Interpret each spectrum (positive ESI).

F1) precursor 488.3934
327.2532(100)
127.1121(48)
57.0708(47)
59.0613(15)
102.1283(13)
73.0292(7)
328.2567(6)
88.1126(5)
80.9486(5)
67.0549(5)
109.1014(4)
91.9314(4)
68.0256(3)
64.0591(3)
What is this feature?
Best ion formula, uncertain: C27H54NO6+. Eluted at 1060 s.
Peaks:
- 327.2532 C19H35O4+
- 127.1121 C8H15O+
- 109.1014 C8H13+
- 73.0292 C3H5O2+
- 67.0549 C5H7+
- 57.0708 C4H9+

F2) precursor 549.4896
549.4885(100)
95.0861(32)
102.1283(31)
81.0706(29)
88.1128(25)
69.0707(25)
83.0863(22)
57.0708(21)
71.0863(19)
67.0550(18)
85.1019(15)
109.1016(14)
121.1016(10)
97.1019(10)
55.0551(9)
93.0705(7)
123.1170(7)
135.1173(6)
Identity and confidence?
Ion formula C35H65O4+; adduct and structure open. Class: Glycerolipids. A better scan would help confirm this. (p = 0.95). Eluted at 985 s.
Peaks:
- 549.4885 precursor
- 135.1173 C10H15+
- 123.1170 C9H15+
- 121.1016 C9H13+
- 109.1016 C8H13+
- 97.1019 C7H13+
- 95.0861 C7H11+
- 93.0705 C7H9+
- 85.1019 C6H13+
- 83.0863 C6H11+
- 81.0706 C6H9+
- 71.0863 C5H11+
- 69.0707 C5H9+
- 67.0550 C5H7+
- 57.0708 C4H9+
- 55.0551 C4H7+

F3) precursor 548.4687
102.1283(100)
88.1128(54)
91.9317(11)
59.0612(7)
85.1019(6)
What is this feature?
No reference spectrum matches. Tentative formulas, best first: C34H62NO4+ (score 0.58, explains 59%). Fragments with one fitting formula: 102.1283 C6H16N+, 88.1128 C5H14N+, 85.1019 C6H13+. Eluted at 1079 s.

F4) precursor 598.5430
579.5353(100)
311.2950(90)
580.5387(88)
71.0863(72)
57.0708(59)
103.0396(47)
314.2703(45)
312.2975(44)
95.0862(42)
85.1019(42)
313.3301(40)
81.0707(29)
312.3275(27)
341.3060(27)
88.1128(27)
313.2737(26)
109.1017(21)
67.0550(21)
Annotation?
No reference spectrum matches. No confident formula. Losses from the precursor: H2O to 580.5387. Fragments with one fitting formula: 109.1017 C8H13+, 103.0396 C4H7O3+, 95.0862 C7H11+, 88.1128 C5H14N+, 85.1019 C6H13+, 81.0707 C6H9+, 71.0863 C5H11+, 67.0550 C5H7+, 57.0708 C4H9+. Eluted at 867 s.

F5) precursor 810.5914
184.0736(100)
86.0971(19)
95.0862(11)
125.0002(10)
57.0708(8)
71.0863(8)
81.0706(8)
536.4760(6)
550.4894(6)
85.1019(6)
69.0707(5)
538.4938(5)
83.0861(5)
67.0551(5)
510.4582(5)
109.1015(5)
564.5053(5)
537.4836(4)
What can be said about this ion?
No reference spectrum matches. No confident formula. Fragments with one fitting formula: 95.0862 C7H11+, 86.0971 C5H12N+, 85.1019 C6H13+, 83.0861 C6H11+, 81.0706 C6H9+, 71.0863 C5H11+, 69.0707 C5H9+, 67.0551 C5H7+, 57.0708 C4H9+. Eluted at 982 s.

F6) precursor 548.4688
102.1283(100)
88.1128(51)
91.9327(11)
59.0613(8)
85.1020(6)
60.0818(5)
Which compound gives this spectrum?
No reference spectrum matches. No confident formula. Fragments with one fitting formula: 102.1283 C6H16N+, 88.1128 C5H14N+, 85.1020 C6H13+, 59.0613 C2H7N2+. Eluted at 1118 s.

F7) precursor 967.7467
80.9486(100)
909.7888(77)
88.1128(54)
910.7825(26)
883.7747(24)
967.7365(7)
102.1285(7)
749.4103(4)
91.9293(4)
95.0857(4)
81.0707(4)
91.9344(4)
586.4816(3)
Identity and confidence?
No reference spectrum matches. No confident formula. Fragments with one fitting formula: 102.1285 C6H16N+, 88.1128 C5H14N+. Eluted at 1028 s.

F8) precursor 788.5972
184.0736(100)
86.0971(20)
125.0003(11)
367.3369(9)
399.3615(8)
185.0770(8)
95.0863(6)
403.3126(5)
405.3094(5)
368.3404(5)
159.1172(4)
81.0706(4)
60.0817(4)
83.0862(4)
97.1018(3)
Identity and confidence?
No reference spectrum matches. No confident formula. Fragments with one fitting formula: 95.0863 C7H11+, 86.0971 C5H12N+. Eluted at 925 s.

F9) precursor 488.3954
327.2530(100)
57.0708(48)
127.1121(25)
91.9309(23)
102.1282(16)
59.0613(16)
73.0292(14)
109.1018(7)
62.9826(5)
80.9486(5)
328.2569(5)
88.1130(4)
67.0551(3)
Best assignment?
Best ion formula, uncertain: C27H54NO6+. Eluted at 1120 s.
Peaks:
- 327.2530 C19H35O4+
- 127.1121 C8H15O+
- 109.1018 C8H13+
- 73.0292 C3H5O2+
- 57.0708 C4H9+

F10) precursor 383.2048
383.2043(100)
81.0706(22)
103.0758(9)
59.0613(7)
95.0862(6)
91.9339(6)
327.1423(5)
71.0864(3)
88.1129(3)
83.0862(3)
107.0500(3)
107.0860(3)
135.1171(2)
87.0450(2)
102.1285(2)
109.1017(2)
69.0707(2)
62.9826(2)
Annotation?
Likely Tributyl citrate, CCCCOC(=O)CC(O)(CC(=O)OCCCC)C(=O)OCCCC (C18H32O7, [M+Na]+). (p = 0.78). Eluted at 1094 s.
Peaks:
- 383.2043 precursor
- 327.1423 C14H24NaO7+
- 135.1171 C10H15+
- 109.1017 C8H13+
- 107.0860 C8H11+
- 107.0500 C7H7O+
- 103.0758 C5H11O2+ (piece *C(=O)OCCCC)
- 95.0862 C7H11+
- 87.0450 C4H7O2+
- 83.0862 C6H11+
- 81.0706 C6H9+
- 71.0864 C5H11+
- 69.0707 C5H9+
Ranked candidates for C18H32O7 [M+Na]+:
- Tributyl citrate, CCCCOC(=O)CC(O)(CC(=O)OCCCC)C(=O)OCCCC 0.78
- other 0.22

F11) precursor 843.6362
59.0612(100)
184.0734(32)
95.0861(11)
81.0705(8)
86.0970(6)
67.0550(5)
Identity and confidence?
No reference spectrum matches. No confident formula. Fragments with one fitting formula: 95.0861 C7H11+, 86.0970 C5H12N+, 81.0705 C6H9+, 67.0550 C5H7+, 59.0612 C2H7N2+. Eluted at 981 s.

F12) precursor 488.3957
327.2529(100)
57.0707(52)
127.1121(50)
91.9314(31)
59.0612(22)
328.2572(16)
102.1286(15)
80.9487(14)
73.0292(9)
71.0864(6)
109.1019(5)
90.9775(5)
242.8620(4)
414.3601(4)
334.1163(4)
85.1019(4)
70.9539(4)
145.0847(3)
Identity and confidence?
Best ion formula, uncertain: C27H54NO6+. Eluted at 1140 s.
Peaks:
- 414.3601 C24H48NO4+
- 327.2529 C19H35O4+
- 127.1121 C8H15O+
- 109.1019 C8H13+
- 73.0292 C3H5O2+
- 71.0864 C5H11+
- 57.0707 C4H9+

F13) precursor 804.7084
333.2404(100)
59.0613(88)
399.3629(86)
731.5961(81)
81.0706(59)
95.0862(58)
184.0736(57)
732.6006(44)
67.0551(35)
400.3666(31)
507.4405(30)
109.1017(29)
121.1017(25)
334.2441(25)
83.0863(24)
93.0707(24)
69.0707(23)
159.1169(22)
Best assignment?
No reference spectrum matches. No confident formula. Fragments with one fitting formula: 121.1017 C9H13+, 109.1017 C8H13+, 95.0862 C7H11+, 93.0707 C7H9+, 83.0863 C6H11+, 81.0706 C6H9+, 69.0707 C5H9+, 67.0551 C5H7+, 59.0613 C2H7N2+. Eluted at 941 s.

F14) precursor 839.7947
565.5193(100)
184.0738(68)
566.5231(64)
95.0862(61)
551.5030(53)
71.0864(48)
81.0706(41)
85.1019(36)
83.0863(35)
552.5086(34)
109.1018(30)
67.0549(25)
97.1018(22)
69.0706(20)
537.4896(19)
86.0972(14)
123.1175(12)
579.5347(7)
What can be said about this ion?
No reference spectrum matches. No confident formula. Fragments with one fitting formula: 123.1175 C9H15+, 109.1018 C8H13+, 97.1018 C7H13+, 95.0862 C7H11+, 86.0972 C5H12N+, 85.1019 C6H13+, 83.0863 C6H11+, 81.0706 C6H9+, 71.0864 C5H11+, 69.0706 C5H9+, 67.0549 C5H7+. Eluted at 1011 s.

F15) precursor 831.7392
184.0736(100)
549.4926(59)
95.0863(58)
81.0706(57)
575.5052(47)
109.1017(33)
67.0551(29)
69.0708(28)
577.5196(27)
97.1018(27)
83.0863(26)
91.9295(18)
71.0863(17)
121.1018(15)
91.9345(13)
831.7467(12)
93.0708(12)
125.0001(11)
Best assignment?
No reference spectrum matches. No confident formula. Fragments with one fitting formula: 121.1018 C9H13+, 109.1017 C8H13+, 97.1018 C7H13+, 95.0863 C7H11+, 93.0708 C7H9+, 83.0863 C6H11+, 81.0706 C6H9+, 71.0863 C5H11+, 69.0708 C5H9+, 67.0551 C5H7+. Eluted at 987 s.

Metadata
Organism or sample type: Homo sapiens
Mass spectrometer: Q-Exactive
Preparation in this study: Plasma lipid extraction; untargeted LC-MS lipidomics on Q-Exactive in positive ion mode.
Clinical group: early-stage lung cancer
Material: plasma
Method: positive mode LC-MS, Q-Exactive
Study: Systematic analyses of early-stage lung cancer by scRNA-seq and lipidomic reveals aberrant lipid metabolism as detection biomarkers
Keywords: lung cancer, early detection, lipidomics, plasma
